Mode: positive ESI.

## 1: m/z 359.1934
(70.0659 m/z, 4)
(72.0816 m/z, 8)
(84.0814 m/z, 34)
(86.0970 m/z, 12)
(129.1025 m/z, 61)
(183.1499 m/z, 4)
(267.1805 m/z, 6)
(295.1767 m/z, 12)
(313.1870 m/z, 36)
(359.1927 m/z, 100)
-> By mass alone: 129.1025 C6H13N2O+, 86.0970 C5H12N+, 84.0814 C5H10N+, 70.0659 C4H8N+. Formula candidates: C15H27N4O6+ (score 0.19, explains 89%). It comes off at 38 s.

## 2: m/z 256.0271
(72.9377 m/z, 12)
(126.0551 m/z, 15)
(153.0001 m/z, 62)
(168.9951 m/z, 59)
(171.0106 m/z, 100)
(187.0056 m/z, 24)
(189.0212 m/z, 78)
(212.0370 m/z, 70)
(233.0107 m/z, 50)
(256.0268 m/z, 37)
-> Reads as iron adduct ion (FeC9H14NO4+). It comes off at 92 s.

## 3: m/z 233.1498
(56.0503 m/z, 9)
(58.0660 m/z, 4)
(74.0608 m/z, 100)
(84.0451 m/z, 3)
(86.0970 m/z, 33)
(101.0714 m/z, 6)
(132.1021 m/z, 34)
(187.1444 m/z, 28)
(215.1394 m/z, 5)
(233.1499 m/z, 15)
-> C10H21N2O4+; most likely C10H20N2O4 as [M+H]+. No structure assigned. Class: Carboxylic acids and derivatives. It comes off at 31 s.
Fragment ions: 56.0503 C3H6N+ loss of C7H15NO4; 74.0608 C3H8NO+ loss of C7H13NO3; 86.0970 C5H12N+ loss of C5H9NO4; 101.0714 C4H9N2O+ loss of C6H12O3; 132.1021 C6H14NO2+ loss of C4H7NO2; 187.1444 C9H19N2O2+ loss of CH2O2; 215.1394 C10H19N2O3+ loss of H2O; 233.1499 precursor
Chance of each structure for C10H20N2O4 [M+H]+: Threonylleucine, CC(C)CC(NC(=O)C(N)C(C)O)C(=O)O, p=30%; Thr-Ile, CCC(C)C(NC(=O)C(N)C(C)O)C(=O)O, p=10%; none of these, p=60%

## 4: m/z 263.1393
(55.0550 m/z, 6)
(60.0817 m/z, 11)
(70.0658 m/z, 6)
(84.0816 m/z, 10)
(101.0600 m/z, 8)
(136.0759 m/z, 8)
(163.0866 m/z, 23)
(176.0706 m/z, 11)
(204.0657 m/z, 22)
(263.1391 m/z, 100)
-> Composition C14H19N2O3+; not identified further. This scan alone may not settle the call. It comes off at 34 s.
Fragment ions: 55.0550 C4H7+; 60.0817 C3H10N+; 70.0658 C4H8N+ loss of C10H11NO3; 84.0816 C5H10N+ loss of C9H9NO3; 101.0600 C5H9O2+ loss of C9H10N2O; 136.0759 C8H10NO+ loss of C6H9NO2; 163.0866 C9H11N2O+ loss of C5H8O2; 176.0706 C10H10NO2+ loss of C4H9NO; 204.0657 C11H10NO3+ loss of C3H9N; 263.1391 precursor

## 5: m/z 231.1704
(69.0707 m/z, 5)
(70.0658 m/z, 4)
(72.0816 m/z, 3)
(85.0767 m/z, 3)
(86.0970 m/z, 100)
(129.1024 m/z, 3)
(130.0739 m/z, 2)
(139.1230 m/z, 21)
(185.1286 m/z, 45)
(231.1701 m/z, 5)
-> Tentatively H-Ile-Val-OH, CCC(C)C(N)C(=O)NC(C(=O)O)C(C)C or a related isomer (C11H22N2O3, [M+H]+). Class: Carboxylic acids and derivatives. It comes off at 38 s.
Fragment ions: 69.0707 C5H9+ loss of C6H14N2O3; 86.0970 C5H12N+ loss of C6H11NO3; 139.1230 C8H15N2+ loss of C3H8O3; 185.1286 C9H17N2O2+ loss of C2H6O; 231.1701 precursor
Chance of each structure for C11H22N2O3 [M+H]+: H-Ile-Val-OH, CCC(C)C(N)C(=O)NC(C(=O)O)C(C)C, p=49%; Leucylvaline, CC(C)CC(N)C(=O)NC(C(=O)O)C(C)C, p=6%; none of these, p=45%

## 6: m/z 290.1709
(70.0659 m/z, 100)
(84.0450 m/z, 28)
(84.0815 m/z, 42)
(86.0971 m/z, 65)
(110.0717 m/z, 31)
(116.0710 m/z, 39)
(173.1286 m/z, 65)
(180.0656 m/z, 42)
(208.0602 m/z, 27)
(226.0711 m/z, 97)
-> C12H24N3O5+; most likely C12H23N3O5 as [M+H]+. No structure assigned. This scan alone may not settle the call. It comes off at 30 s.
Fragment ions: 70.0659 C4H8N+; 84.0450 C4H6NO+; 84.0815 C5H10N+; 86.0971 C5H12N+; 110.0717 C5H8N3+ loss of C7H16O5; 116.0710 C5H10NO2+ loss of C7H14N2O3; 173.1286 C8H17N2O2+ loss of C4H7NO3; 180.0656 C9H10NO3+ loss of C3H14N2O2
Chance of each structure for C12H23N3O5 [M+H]+: Gly-Thr-Ile, CCC(C)C(NC(=O)C(NC(=O)CN)C(C)O)C(=O)O, p=7%; Ser-Ala-Ile, CCC(C)C(NC(=O)C(C)NC(=O)C(N)CO)C(=O)O, p=4%; Gly-Ile-Thr, CCC(C)C(NC(=O)CN)C(=O)NC(C(=O)O)C(C)O, p=3%; none of these, p=86%

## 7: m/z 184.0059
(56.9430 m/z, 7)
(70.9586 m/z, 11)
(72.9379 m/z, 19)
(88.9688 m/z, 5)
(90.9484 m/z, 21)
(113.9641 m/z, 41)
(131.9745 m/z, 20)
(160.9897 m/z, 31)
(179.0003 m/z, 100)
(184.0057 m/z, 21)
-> Reads as inorganic or metal-containing ion. It comes off at 61 s.

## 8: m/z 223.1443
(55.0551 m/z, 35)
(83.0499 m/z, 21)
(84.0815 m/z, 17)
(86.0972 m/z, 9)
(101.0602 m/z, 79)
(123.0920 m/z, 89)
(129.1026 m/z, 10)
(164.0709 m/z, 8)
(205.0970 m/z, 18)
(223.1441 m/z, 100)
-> Composition C12H19N2O2+; not identified further. This scan alone may not settle the call. It comes off at 29 s.
Fragment ions: 55.0551 C4H7+ loss of C8H12N2O2; 83.0499 C5H7O+ loss of C7H12N2O; 84.0815 C5H10N+ loss of C7H9NO2; 86.0972 C5H12N+ loss of C7H7NO2; 101.0602 C5H9O2+ loss of C7H10N2; 123.0920 C7H11N2+ loss of C5H8O2; 129.1026 C6H13N2O+ loss of C6H6O; 164.0709 C9H10NO2+ loss of C3H9N; 223.1441 precursor

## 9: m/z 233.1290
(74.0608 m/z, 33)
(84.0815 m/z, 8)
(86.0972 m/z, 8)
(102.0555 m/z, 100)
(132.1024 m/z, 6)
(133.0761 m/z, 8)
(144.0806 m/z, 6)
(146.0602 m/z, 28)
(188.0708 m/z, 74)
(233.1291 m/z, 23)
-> Tentatively 2-(dimethylamino)-3-(1H-indol-3-yl)propanoic acid, CN(C)C(Cc1c[nH]c2ccccc12)C(=O)O (C13H16N2O2, [M+H]+). Class: Indoles and derivatives. It comes off at 70 s.
Fragment ions: 74.0608 C3H8NO+ loss of C10H9NO; 84.0815 C5H10N+ loss of C8H7NO2; 86.0972 C5H12N+ loss of C8H5NO2; 102.0555 C4H8NO2+ loss of C9H9N; 133.0761 C8H9N2+ loss of C5H8O2; 144.0806 C10H10N+ loss of C3H7NO2; 146.0602 C9H8NO+ loss of C4H9NO; 188.0708 C11H10NO2+ loss of C2H7N; 233.1291 precursor
Chance of each structure for C13H16N2O2 [M+H]+: 2-(dimethylamino)-3-(1H-indol-3-yl)propanoic acid, CN(C)C(Cc1c[nH]c2ccccc12)C(=O)O, p=69%; none of these, p=31%

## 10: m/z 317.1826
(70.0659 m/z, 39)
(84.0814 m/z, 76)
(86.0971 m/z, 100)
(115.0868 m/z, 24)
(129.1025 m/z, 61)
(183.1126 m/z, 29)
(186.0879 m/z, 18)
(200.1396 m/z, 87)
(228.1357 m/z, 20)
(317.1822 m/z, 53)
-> C13H25N4O5+; most likely C13H24N4O5 as [M+H]+. No structure assigned. It comes off at 34 s.
Fragment ions: 70.0659 C4H8N+; 84.0814 C5H10N+; 86.0971 C5H12N+; 115.0868 C5H11N2O+; 129.1025 C6H13N2O+ loss of C7H12N2O4; 183.1126 C9H15N2O2+ loss of C4H10N2O3; 186.0879 C7H12N3O3+ loss of C6H13NO2; 200.1396 C9H18N3O2+ loss of C4H7NO3; 317.1822 precursor

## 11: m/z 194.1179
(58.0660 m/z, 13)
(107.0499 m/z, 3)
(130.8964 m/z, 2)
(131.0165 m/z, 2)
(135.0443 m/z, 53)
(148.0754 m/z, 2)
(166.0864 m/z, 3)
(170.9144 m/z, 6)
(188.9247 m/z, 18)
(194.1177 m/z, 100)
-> Tentatively (4-carboxyphenyl)methyl-trimethylazanium, C[N+](C)(C)Cc1ccc(C(=O)O)cc1 (C11H16NO2, [M]+). Class: Benzene and substituted derivatives. It comes off at 50 s.
Fragment ions: 58.0660 C3H8N+ loss of C8H8O2; 107.0499 C7H7O+ loss of C4H9NO; 135.0443 C8H7O2+ loss of C3H9N; 166.0864 C9H12NO2+ loss of C2H4; 194.1177 precursor
Chance of each structure for C11H16NO2 [M]+: (4-carboxyphenyl)methyl-trimethylazanium, C[N+](C)(C)Cc1ccc(C(=O)O)cc1, p=67%; (3-carboxyphenyl)methyl-trimethylazanium, C[N+](C)(C)Cc1cccc(C(=O)O)c1, p=3%; none of these, p=30%

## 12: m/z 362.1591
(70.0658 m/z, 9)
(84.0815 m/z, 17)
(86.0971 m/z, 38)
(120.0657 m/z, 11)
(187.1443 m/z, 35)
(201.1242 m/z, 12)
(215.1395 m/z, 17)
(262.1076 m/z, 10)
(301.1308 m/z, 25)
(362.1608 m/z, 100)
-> By mass alone: 120.0657 C4H10NO3+, 86.0971 C5H12N+, 84.0815 C5H10N+, 70.0658 C4H8N+. It comes off at 29 s.

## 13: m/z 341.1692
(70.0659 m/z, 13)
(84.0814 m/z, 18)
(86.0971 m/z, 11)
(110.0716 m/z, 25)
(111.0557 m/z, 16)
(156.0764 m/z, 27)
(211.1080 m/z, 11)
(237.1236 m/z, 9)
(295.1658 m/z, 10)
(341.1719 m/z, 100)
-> By mass alone: 111.0557 C5H7N2O+, 110.0716 C5H8N3+, 86.0971 C5H12N+, 84.0814 C5H10N+, 70.0659 C4H8N+. It comes off at 40 s.

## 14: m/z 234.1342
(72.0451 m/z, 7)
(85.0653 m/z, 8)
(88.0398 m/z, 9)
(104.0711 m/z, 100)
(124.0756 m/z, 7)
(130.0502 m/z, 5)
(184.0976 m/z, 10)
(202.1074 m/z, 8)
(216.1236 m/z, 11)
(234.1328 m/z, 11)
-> Tentatively Methyl pantothenate, COC(=O)CCNC(=O)C(O)C(C)(C)CO (C10H19NO5, [M+H]+). Class: Carboxylic acids and derivatives. It comes off at 89 s.
Fragment ions: 72.0451 C3H6NO+ loss of C7H14O4; 85.0653 C5H9O+ loss of C5H11NO4; 88.0398 C3H6NO2+ loss of C7H14O3; 104.0711 C4H10NO2+ loss of C6H10O3; 124.0756 C7H10NO+ loss of C3H10O4; 130.0502 C5H8NO3+ loss of C5H12O2; 184.0976 C9H14NO3+ loss of CH6O2; 202.1074 C9H16NO4+ loss of CH4O; 216.1236 C10H18NO4+ loss of H2O; 234.1328 precursor
Chance of each structure for C10H19NO5 [M+H]+: Methyl pantothenate, COC(=O)CCNC(=O)C(O)C(C)(C)CO, p=64%; none of these, p=36%

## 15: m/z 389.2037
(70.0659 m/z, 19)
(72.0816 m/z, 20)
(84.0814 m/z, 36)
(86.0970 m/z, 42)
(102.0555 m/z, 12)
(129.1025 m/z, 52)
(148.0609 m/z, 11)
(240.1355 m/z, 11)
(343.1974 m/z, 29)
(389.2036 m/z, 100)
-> By mass alone: 148.0609 C5H10NO4+, 129.1025 C6H13N2O+, 102.0555 C4H8NO2+, 86.0970 C5H12N+, 84.0814 C5H10N+. Formula candidates: C16H29N4O7+ (score 0.34, explains 81%). It comes off at 33 s.

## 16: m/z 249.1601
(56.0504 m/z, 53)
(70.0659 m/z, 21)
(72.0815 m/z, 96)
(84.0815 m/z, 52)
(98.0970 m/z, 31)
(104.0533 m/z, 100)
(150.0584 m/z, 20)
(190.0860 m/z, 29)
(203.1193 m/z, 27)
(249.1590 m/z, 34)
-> Precursor loses C2H6O to 203.1193, C3H9N to 190.0860. By mass alone: 98.0970 C6H12N+, 84.0815 C5H10N+, 72.0815 C4H10N+, 70.0659 C4H8N+. It comes off at 36 s.

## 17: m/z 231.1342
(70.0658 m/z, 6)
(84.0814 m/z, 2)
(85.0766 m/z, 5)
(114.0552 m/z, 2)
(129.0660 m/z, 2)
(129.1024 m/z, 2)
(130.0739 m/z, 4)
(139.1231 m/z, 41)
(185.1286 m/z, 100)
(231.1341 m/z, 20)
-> Tentatively CC(C)C(NN1CCCC1C(=O)O)C(=O)O (C10H18N2O4, [M+H]+). Class: Carboxylic acids and derivatives. It comes off at 33 s.
Fragment ions: 70.0658 C4H8N+ loss of C6H11NO4; 85.0766 C4H9N2+ loss of C6H10O4; 139.1231 C8H15N2+ loss of C2H4O4; 185.1286 C9H17N2O2+ loss of CH2O2; 231.1341 precursor
Chance of each structure for C10H18N2O4 [M+H]+: CC(C)C(NN1CCCC1C(=O)O)C(=O)O, p=69%; 2-(1-carboxybutyldiazenyl)pentanoic acid, CCCC(N=NC(CCC)C(=O)O)C(=O)O, p=6%; none of these, p=25%

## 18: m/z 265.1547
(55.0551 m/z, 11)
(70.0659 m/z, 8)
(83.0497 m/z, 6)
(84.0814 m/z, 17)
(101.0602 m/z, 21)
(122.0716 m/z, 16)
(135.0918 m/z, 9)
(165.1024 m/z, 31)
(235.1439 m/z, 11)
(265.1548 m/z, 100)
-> Tentative composition C14H21N2O3+. This scan alone may not settle the call. It comes off at 26 s.
Fragment ions: 55.0551 C4H7+; 70.0659 C4H8N+ loss of C10H13NO3; 83.0497 C5H7O+ loss of C9H14N2O2; 84.0814 C5H10N+ loss of C9H11NO3; 101.0602 C5H9O2+ loss of C9H12N2O; 135.0918 C8H11N2+ loss of C6H10O3; 165.1024 C9H13N2O+ loss of C5H8O2; 235.1439 C13H19N2O2+ loss of CH2O; 265.1548 precursor

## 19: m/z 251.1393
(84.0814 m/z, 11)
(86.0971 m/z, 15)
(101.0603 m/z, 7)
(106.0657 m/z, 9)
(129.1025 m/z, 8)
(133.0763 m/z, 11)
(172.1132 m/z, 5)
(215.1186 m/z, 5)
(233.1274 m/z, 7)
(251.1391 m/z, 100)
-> C13H19N2O3+; most likely C13H18N2O3 as [M+H]+. No structure assigned. It comes off at 64 s.
Fragment ions: 84.0814 C5H10N+ loss of C8H9NO3; 86.0971 C5H12N+ loss of C8H7NO3; 101.0603 C5H9O2+ loss of C8H10N2O; 106.0657 C7H8N+ loss of C6H11NO3; 129.1025 C6H13N2O+ loss of C7H6O2; 133.0763 C8H9N2+ loss of C5H10O3; 172.1132 C12H14N+ loss of CH5NO3; 215.1186 C13H15N2O+ loss of 2 H2O; 251.1391 precursor
Chance of each structure for C13H18N2O3 [M+H]+: 5-(3-pyridin-3-ylpropanoylamino)pentanoic acid, O=C(O)CCCCNC(=O)CCc1cccnc1, p=7%; 2-(5-aminopentanoylamino)-2-phenylacetic acid, NCCCCC(=O)NC(C(=O)O)c1ccccc1, p=4%; 2-[2-(5-aminopentanoylamino)phenyl]acetic acid, NCCCCC(=O)Nc1ccccc1CC(=O)O, p=3%; O=C(O)CCCCCC(=O)NCc1cccnc1 (in silico), p=3%; none of these, p=83%

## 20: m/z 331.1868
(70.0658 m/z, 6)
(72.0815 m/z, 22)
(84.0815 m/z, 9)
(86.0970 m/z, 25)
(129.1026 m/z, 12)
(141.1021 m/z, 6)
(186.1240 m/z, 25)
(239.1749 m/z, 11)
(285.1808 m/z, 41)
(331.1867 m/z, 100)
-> Precursor loses CH2O2 to 285.1808. By mass alone: 129.1026 C6H13N2O+, 86.0970 C5H12N+, 84.0815 C5H10N+, 72.0815 C4H10N+, 70.0658 C4H8N+. It comes off at 40 s.

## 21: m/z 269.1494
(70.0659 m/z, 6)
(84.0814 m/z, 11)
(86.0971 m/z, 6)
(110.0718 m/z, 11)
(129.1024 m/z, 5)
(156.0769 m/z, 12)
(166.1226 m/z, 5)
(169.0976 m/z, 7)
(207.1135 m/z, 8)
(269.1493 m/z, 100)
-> Tentative composition C13H21N2O4+. This scan alone may not settle the call. It comes off at 31 s.
Fragment ions: 70.0659 C4H8N+ loss of C9H13NO4; 84.0814 C5H10N+ loss of C8H11NO4; 86.0971 C5H12N+ loss of C8H9NO4; 129.1024 C6H13N2O+ loss of C7H8O3; 166.1226 C10H16NO+ loss of C3H5NO3; 169.0976 C8H13N2O2+ loss of C5H8O2; 207.1135 C11H15N2O2+ loss of C2H6O2; 269.1493 precursor

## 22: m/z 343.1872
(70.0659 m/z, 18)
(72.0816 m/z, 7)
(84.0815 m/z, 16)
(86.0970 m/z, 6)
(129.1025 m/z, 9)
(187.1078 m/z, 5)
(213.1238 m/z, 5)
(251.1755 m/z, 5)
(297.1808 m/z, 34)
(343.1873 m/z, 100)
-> Tentative composition C16H27N2O6+. This scan alone may not settle the call. It comes off at 30 s.
Fragment ions: 70.0659 C4H8N+; 72.0816 C4H10N+; 84.0815 C5H10N+; 86.0970 C5H12N+; 129.1025 C6H13N2O+; 187.1078 C8H15N2O3+ loss of C8H12O3; 213.1238 C10H17N2O3+ loss of C6H10O3; 251.1755 C14H23N2O2+ loss of C2H4O4; 297.1808 C15H25N2O4+ loss of CH2O2; 343.1873 precursor

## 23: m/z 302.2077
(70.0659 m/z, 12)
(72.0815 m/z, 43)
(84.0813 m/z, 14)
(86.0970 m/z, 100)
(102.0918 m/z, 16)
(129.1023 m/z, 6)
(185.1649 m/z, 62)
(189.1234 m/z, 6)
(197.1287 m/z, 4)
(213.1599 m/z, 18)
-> Tentatively Ile-Val-Ala, CCC(C)C(N)C(=O)NC(C(=O)NC(C)C(=O)O)C(C)C or a related isomer (C14H27N3O4, [M+H]+). It comes off at 41 s.
Fragment ions: 70.0659 C4H8N+; 72.0815 C4H10N+; 84.0813 C5H10N+; 86.0970 C5H12N+; 102.0918 C5H12NO+; 129.1023 C6H13N2O+ loss of C8H15NO3; 185.1649 C10H21N2O+ loss of C4H7NO3; 189.1234 C8H17N2O3+ loss of C6H11NO; 197.1287 C10H17N2O2+ loss of C4H11NO2; 213.1599 C11H21N2O2+ loss of C3H7NO2
Chance of each structure for C14H27N3O4 [M+H]+: Ile-Val-Ala, CCC(C)C(N)C(=O)NC(C(=O)NC(C)C(=O)O)C(C)C, p=24%; Val-Ile-Ala, CCC(C)C(NC(=O)C(N)C(C)C)C(=O)NC(C)C(=O)O, p=4%; Leu-Val-Ala, CC(C)CC(N)C(=O)NC(C(=O)NC(C)C(=O)O)C(C)C, p=3%; none of these, p=69%

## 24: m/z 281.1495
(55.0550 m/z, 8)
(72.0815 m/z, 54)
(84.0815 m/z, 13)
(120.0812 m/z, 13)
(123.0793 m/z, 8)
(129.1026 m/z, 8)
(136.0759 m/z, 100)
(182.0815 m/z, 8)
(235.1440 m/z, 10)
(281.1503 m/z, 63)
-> Tentatively Val-Tyr, CC(C)C(N)C(=O)NC(Cc1ccc(O)cc1)C(=O)O or a related isomer (C14H20N2O4, [M+H]+). Class: Carboxylic acids and derivatives. It comes off at 32 s.
Fragment ions: 55.0550 C4H7+; 72.0815 C4H10N+; 84.0815 C5H10N+ loss of C9H11NO4; 120.0812 C8H10N+ loss of C6H11NO4; 129.1026 C6H13N2O+ loss of C8H8O3; 136.0759 C8H10NO+ loss of C6H11NO3; 182.0815 C9H12NO3+ loss of C5H9NO; 235.1440 C13H19N2O2+ loss of CH2O2; 281.1503 precursor
Chance of each structure for C14H20N2O4 [M+H]+: Val-Tyr, CC(C)C(N)C(=O)NC(Cc1ccc(O)cc1)C(=O)O, p=21%; Tyrosyl-Valine, CC(C)C(NC(=O)C(N)Cc1ccc(O)cc1)C(=O)O, p=5%; none of these, p=74%

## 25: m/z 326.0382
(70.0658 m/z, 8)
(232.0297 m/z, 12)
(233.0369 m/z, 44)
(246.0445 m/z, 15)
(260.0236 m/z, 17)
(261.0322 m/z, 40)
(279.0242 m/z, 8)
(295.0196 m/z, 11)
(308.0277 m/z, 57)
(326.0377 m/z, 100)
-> Likely Urothion, CSc1c(C(O)CO)sc2nc3nc(N)[nH]c(=O)c3nc12 (C11H11N5O3S2, [M+H]+). It comes off at 73 s.
Fragment ions: 70.0658 C4H8N+; 232.0297 C9H6N5OS+ loss of C2H6O2S; 233.0369 C9H7N5OS+•; 246.0445 C10H8N5OS+ loss of CH4O2S; 260.0236 C10H6N5O2S+ loss of CH6OS; 261.0322 C10H7N5O2S+•; 279.0242 C10H9N5OS2+•; 295.0196 C10H9N5O2S2+•; 308.0277 C11H10N5O2S2+ loss of H2O; 326.0377 precursor
Chance of each structure for C11H11N5O3S2 [M+H]+: Urothion, CSc1c(C(O)CO)sc2nc3nc(N)[nH]c(=O)c3nc12, p=75%; none of these, p=25%

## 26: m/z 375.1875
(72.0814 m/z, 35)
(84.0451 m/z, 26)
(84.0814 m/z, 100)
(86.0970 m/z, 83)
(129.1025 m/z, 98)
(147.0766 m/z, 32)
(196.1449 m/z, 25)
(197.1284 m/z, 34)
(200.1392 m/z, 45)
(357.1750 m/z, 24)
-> Tentatively Asp-Leu-Gln, CC(C)CC(NC(=O)C(N)CC(=O)O)C(=O)NC(CCC(N)=O)C(=O)O or a related isomer (C15H26N4O7, [M+H]+). It comes off at 27 s.
Fragment ions: 72.0814 C4H10N+; 84.0451 C4H6NO+; 84.0814 C5H10N+; 86.0970 C5H12N+; 129.1025 C6H13N2O+; 147.0766 C5H11N2O3+; 196.1449 C10H18N3O+ loss of C5H9NO6; 197.1284 C10H17N2O2+ loss of C5H10N2O5; 200.1392 C9H18N3O2+ loss of C6H9NO5

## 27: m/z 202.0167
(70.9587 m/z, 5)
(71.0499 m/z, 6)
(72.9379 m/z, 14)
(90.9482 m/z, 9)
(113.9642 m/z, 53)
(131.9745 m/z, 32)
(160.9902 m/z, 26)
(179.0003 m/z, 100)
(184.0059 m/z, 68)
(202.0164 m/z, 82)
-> Reads as iron adduct ion (FeC6H12NO3+). It comes off at 62 s.

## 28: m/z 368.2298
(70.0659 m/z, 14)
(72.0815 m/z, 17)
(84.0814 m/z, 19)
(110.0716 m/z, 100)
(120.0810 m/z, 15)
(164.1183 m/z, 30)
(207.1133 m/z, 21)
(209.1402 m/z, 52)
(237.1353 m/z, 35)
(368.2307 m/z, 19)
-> C17H30N5O4+; most likely C17H29N5O4 as [M+H]+. No structure assigned. It comes off at 39 s.
Fragment ions: 70.0659 C4H8N+; 72.0815 C4H10N+; 84.0814 C5H10N+; 110.0716 C5H8N3+; 120.0810 C8H10N+; 164.1183 C9H14N3+; 207.1133 C11H15N2O2+ loss of C6H15N3O2; 209.1402 C10H17N4O+ loss of C7H13NO3; 237.1353 C11H17N4O2+ loss of C6H13NO2; 368.2307 precursor
Chance of each structure for C17H29N5O4 [M+H]+: CCC(C)C(NC(=O)C(NC(=O)C(N)Cc1cnc[nH]1)C(C)C)C(=O)O, p=17%; CC(C)CC(NC(=O)C(NC(=O)C(N)Cc1cnc[nH]1)C(C)C)C(=O)O, p=6%; none of these, p=77%

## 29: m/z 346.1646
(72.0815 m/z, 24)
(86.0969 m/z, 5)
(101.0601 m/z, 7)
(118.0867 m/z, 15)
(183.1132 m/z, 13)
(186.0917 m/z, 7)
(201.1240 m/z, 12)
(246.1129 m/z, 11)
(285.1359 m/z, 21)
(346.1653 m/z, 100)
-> By mass alone: 118.0867 C5H12NO2+, 101.0601 C5H9O2+, 86.0969 C5H12N+, 72.0815 C4H10N+. It comes off at 45 s.

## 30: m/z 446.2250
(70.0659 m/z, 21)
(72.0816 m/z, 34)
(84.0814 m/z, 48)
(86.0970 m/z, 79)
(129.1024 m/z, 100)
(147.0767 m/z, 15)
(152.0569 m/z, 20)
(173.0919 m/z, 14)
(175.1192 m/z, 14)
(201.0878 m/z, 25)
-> C18H32N5O8+; most likely C18H31N5O8 as [M+H]+. No structure assigned. It comes off at 28 s.
Fragment ions: 70.0659 C4H8N+; 72.0816 C4H10N+; 84.0814 C5H10N+; 86.0970 C5H12N+; 129.1024 C6H13N2O+; 147.0767 C5H11N2O3+; 152.0569 C5H6N5O+; 173.0919 C7H13N2O3+; 175.1192 C6H15N4O2+; 201.0878 C8H13N2O4+

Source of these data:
Sample origin: Homo sapiens
Mass spectrometer: Q Exactive
Sample metadata: material: feces; extract: methanol-water (1:1); method: C18 reverse phase, ESI positive, Q Exactive; treatment: anti-inflammatory diet; time: visit T2; clinical group: rheumatoid arthritis
Study: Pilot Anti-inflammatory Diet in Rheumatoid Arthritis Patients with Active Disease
